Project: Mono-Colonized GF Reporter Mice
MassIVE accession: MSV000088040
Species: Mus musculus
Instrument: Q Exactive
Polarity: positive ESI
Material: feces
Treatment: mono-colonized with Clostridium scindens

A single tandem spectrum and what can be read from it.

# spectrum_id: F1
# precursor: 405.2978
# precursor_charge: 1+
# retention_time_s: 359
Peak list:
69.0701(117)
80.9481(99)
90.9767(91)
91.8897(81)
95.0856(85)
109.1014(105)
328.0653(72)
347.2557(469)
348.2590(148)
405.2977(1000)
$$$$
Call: Best ion formula, uncertain: C23H42NaO4+. A better scan would help confirm this. (p = 0.71).
Assigned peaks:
  405.2977 precursor
  347.2557 C20H36NaO3+ loss of C3H6O
  109.1014 C8H13+
  95.0856 C7H11+
  69.0701 C5H9+
